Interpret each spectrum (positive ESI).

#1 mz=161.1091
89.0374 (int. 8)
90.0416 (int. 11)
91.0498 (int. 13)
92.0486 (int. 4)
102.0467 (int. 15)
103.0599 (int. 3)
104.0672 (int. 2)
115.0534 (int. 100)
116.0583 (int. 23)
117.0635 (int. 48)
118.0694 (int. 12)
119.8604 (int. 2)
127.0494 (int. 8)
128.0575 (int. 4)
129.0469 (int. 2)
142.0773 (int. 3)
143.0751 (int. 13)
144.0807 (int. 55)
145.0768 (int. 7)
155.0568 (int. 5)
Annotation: Ion C10H13N2+, likely [M+H]+ of C10H12N2; structure open. Estimated probability 0.83. RT 313 s.
Assigned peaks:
145.0768 = C9H9N2+
144.0807 = C10H10N+
115.0534 = C9H7+
89.0374 = C7H5+
Structure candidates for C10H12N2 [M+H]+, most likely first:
Tryptamine, NCCc1c[nH]c2ccccc12, p=0.20
Anatabine, C1=CCC(c2cccnc2)NC1, p=0.04
something else, p=0.76

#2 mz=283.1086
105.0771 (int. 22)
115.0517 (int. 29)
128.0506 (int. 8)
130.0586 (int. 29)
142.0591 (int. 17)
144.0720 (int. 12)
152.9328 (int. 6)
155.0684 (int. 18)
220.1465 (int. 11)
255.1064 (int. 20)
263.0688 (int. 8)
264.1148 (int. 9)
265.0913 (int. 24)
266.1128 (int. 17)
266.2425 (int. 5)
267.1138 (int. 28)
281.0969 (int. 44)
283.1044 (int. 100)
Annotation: Ion formula probably C14H16N2NaO3+. This ion alone may not settle the call. RT 331 s.

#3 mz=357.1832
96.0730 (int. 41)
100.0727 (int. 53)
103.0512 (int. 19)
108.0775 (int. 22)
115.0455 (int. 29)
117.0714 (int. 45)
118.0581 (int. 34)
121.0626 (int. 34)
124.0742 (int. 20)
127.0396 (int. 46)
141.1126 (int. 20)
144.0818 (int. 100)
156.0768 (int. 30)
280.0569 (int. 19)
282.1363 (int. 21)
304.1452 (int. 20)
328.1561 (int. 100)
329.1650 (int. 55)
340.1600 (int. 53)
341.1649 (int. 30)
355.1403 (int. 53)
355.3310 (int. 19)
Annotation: Formula candidates: C17H29N2O4S+ 0.38. RT 457 s.

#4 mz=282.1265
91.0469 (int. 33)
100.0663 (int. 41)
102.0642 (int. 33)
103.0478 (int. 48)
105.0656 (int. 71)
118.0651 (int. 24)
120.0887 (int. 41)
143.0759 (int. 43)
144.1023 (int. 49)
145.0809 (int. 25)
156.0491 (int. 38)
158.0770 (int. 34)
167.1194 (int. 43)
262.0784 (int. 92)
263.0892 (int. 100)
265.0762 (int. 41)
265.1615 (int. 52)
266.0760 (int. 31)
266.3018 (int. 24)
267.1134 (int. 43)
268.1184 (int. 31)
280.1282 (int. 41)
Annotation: Ion formula probably C16H16N3O2+. This ion alone may not settle the call. Some main peaks are unassigned, so the spectrum may be mixed. RT 449 s.

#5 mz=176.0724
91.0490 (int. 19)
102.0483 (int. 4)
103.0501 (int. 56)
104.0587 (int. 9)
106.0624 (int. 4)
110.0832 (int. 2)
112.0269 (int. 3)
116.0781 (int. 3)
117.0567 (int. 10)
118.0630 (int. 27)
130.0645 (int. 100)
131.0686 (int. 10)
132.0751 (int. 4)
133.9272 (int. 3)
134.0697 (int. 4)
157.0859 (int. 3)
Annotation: Tentatively Indole-3-acetic acid, O=C(O)Cc1c[nH]c2ccccc12 (C10H9NO2, [M+H]+). This scan alone may not settle the call. Estimated probability 0.60. RT 522 s.
Assigned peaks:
130.0645 = C9H8N+
118.0630 = C8H8N+
Structure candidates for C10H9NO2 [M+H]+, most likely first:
Indole-3-acetic acid, O=C(O)Cc1c[nH]c2ccccc12, p=0.60
something else, p=0.40

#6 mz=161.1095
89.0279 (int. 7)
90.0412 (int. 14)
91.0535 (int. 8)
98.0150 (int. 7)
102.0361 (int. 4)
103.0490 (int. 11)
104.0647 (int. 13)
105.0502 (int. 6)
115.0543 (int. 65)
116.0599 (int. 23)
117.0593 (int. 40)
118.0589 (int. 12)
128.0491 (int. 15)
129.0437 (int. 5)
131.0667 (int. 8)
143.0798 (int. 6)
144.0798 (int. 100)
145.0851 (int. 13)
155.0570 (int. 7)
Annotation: Ion C10H13N2+, likely [M+H]+ of C10H12N2; structure open. Estimated probability 0.83. RT 309 s.
Assigned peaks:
144.0798 = C10H10N+
115.0543 = C9H7+
91.0535 = C7H7+
Structure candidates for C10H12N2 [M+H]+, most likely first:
Tryptamine, NCCc1c[nH]c2ccccc12, p=0.20
Anatabine, C1=CCC(c2cccnc2)NC1, p=0.04
something else, p=0.76

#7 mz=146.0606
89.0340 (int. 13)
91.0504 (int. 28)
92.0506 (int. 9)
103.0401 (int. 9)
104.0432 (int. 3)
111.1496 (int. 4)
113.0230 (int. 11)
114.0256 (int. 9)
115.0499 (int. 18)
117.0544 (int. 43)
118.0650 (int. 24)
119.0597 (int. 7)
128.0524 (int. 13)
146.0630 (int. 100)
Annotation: Precursor loses CO to 118.0650. Fragments with one fitting formula: 118.0650 C8H8N+. RT 305 s.

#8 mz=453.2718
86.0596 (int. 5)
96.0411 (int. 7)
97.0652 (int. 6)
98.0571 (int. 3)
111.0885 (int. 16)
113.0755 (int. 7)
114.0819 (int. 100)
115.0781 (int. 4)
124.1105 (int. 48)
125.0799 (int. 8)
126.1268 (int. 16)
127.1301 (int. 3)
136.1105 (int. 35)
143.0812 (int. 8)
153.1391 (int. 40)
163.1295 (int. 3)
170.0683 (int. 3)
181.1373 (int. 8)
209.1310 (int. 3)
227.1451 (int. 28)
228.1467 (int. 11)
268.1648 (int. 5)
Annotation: Fragments with one fitting formula: 153.1391 C9H17N2+, 126.1268 C8H16N+. RT 382 s.

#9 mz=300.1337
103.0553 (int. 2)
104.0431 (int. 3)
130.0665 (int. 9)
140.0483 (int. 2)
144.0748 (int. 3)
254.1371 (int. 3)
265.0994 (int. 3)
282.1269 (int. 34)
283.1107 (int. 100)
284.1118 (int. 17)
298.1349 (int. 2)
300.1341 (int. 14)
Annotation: The ion is C16H18N3O3+. This scan alone may not settle the call. RT 429 s.

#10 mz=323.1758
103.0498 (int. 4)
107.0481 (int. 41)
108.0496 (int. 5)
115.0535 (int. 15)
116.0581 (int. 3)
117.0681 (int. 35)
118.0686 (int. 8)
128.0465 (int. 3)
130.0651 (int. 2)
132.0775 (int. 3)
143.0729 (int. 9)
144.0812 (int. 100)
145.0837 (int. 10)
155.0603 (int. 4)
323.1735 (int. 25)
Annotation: Ion formula probably C20H23N2O2+. Estimated probability 0.78. RT 528 s.
Assigned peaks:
323.1735 = C20H23N2O2+ precursor
155.0603 = C10H7N2+
144.0812 = C10H10N+
117.0681 = C9H9+
115.0535 = C9H7+
107.0481 = C7H7O+
103.0498 = C3H7N2O2+

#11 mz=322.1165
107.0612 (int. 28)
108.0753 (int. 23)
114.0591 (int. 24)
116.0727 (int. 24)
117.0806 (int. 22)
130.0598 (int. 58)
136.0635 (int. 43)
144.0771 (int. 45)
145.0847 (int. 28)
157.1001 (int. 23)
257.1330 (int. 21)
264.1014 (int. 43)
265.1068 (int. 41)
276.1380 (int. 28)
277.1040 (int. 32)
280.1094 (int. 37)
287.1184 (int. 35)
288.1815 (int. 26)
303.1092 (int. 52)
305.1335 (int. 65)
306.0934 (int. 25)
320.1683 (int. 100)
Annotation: Unassigned. RT 474 s.

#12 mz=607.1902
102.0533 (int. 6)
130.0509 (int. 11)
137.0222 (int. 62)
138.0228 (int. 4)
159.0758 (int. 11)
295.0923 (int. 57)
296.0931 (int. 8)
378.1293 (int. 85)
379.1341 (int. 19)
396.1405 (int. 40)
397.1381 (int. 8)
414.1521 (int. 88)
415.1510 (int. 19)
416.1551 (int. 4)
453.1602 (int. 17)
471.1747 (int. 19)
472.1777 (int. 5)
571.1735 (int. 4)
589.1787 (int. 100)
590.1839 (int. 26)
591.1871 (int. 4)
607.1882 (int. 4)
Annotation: [M+H]+ of C26H30N4O13; a weak lead is Bacillibactin C, CC(O)C(NC(=O)CNC(=O)c1cccc(O)c1O)C(=O)OC(C)C(NC(=O)CNC(=O)c1cccc(O)c1O)C(=O)O or something close to it. Likely class: Peptidomimetics. Estimated probability 0.66. RT 519 s.
Assigned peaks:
607.1882 = C26H31N4O13+ precursor
589.1787 = C26H29N4O12+
159.0758 = C6H11N2O3+
137.0222 = C7H5O3+
130.0509 = C5H8NO3+
102.0533 = C4H8NO2+
Structure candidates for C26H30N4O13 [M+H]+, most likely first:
Bacillibactin C, CC(O)C(NC(=O)CNC(=O)c1cccc(O)c1O)C(=O)OC(C)C(NC(=O)CNC(=O)c1cccc(O)c1O)C(=O)O, p=0.66
something else, p=0.34

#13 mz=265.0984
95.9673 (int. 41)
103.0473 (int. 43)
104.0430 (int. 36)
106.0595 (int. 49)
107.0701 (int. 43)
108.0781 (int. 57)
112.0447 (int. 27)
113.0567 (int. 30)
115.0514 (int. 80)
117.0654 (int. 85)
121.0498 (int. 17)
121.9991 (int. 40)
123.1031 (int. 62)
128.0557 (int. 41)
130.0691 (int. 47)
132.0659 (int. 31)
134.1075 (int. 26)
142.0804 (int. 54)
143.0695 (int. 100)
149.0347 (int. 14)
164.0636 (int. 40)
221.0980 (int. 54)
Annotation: The ion is C16H13N2O2+. This ion alone may not settle the call. Some main peaks are unassigned, so the spectrum may be mixed. RT 369 s.

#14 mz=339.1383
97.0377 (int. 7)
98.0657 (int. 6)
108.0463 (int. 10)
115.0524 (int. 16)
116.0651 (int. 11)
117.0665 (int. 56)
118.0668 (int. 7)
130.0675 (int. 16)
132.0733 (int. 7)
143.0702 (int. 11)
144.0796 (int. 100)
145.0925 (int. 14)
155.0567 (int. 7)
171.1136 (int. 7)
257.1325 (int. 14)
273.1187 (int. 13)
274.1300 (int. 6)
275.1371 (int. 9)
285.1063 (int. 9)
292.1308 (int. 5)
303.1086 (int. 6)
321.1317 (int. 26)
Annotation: Formula candidates: C16H23N2O4S+ 0.21. RT 323 s.

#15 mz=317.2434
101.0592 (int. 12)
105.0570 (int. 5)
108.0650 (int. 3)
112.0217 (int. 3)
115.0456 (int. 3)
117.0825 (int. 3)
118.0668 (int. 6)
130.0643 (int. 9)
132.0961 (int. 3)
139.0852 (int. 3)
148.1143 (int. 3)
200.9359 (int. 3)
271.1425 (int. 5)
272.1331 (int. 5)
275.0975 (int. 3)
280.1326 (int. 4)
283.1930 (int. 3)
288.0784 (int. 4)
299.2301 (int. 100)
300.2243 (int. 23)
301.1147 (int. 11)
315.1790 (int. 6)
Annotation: Precursor loses H2O to 299.2301. Formula candidates: C16H33N2O4+ 0.63. If right, neutral C16H32N2O4, [M+H]+. Assuming C16H33N2O4+: assigned ions: 299.2301 C16H31N2O3+, 130.0643 C9H8N+, 101.0592 C5H9O2+. RT 532 s.

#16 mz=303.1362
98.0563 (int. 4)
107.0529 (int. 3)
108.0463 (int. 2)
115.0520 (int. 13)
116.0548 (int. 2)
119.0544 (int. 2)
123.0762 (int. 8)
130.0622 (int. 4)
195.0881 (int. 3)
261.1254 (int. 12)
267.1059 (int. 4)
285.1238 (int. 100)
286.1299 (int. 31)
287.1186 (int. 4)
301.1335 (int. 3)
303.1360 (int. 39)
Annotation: Ion formula probably C16H19N2O4+. This scan alone may not settle the call. Estimated probability 0.67. RT 340 s.
Assigned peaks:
285.1238 = C16H17N2O3+
123.0762 = C3H11N2O3+
115.0520 = C9H7+

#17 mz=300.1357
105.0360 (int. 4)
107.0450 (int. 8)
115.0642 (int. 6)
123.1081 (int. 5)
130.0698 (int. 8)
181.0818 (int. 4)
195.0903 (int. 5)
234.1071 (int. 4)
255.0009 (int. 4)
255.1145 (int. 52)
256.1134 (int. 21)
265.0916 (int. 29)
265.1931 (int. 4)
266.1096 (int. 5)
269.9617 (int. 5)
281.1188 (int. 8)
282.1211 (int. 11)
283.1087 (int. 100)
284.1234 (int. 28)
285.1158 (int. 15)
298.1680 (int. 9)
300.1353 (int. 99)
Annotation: Ion C16H18N3O3+, likely [M+H]+ of C16H17N3O3; structure open. This scan alone may not settle the call. Estimated probability 0.88. RT 371 s.
Assigned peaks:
300.1353 = C16H18N3O3+ precursor
283.1087 = C16H15N2O3+
282.1211 = C16H16N3O2+
255.1145 = C15H15N2O2+
195.0903 = C13H11N2+
107.0450 = C2H7N2O3+

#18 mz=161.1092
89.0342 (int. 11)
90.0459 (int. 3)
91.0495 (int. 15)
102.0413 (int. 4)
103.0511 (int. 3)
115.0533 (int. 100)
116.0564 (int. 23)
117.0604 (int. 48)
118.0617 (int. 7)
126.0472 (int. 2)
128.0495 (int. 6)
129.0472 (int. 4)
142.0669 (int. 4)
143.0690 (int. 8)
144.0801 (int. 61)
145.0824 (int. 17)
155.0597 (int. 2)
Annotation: Ion C10H13N2+, likely [M+H]+ of C10H12N2; structure open. Estimated probability 0.85. RT 325 s.
Assigned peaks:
144.0801 = C10H10N+
115.0533 = C9H7+
Structure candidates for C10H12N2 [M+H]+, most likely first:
Tryptamine, NCCc1c[nH]c2ccccc12, p=0.21
Anatabine, C1=CCC(c2cccnc2)NC1, p=0.04
something else, p=0.75

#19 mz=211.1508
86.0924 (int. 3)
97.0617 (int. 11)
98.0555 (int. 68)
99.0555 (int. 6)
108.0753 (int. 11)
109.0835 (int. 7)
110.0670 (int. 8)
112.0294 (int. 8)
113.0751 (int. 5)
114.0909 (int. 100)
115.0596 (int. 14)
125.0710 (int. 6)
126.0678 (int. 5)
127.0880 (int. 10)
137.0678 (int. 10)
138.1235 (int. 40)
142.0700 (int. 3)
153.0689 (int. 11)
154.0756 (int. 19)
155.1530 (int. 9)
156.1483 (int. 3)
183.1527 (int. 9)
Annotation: Unassigned. RT 448 s.

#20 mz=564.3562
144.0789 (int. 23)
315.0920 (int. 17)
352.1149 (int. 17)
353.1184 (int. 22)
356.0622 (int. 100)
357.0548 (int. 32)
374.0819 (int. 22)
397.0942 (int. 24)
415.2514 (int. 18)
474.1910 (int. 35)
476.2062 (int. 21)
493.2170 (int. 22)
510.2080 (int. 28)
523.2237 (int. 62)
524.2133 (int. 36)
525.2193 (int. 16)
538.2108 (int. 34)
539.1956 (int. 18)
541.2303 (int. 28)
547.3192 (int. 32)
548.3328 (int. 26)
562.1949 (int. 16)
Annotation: Ion formula probably C24H54NO13+. This scan alone may not settle the call. Some main peaks are unassigned, so the spectrum may be mixed. RT 499 s.

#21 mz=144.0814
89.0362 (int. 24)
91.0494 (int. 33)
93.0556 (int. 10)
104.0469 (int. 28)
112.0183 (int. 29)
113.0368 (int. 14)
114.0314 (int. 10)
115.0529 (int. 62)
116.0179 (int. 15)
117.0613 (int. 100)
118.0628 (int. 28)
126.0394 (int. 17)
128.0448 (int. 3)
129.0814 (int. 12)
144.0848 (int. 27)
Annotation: The ion is C10H10N+. Some main peaks are unassigned, so the spectrum may be mixed. RT 311 s.

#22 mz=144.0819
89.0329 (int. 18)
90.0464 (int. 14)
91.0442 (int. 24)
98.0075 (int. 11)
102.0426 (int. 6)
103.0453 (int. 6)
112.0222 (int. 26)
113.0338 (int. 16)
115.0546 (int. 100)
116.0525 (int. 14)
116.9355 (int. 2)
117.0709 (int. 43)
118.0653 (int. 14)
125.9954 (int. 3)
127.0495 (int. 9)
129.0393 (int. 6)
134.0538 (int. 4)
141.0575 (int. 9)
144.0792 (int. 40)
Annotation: The ion is C10H10N+. This scan alone may not settle the call. Estimated probability 0.90. RT 322 s.
Assigned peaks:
144.0792 = C10H10N+ precursor
118.0653 = C8H8N+
117.0709 = C9H9+
115.0546 = C9H7+

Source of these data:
Species: Bacillus
MS platform: micrOTOF-Q II
Insecticidal activity class: C
Material: bacterial culture extract
Extract: ethyl acetate
Method: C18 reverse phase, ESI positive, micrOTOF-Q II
Setting: marine, Antarctica
Medium: A1 liquid medium
Project: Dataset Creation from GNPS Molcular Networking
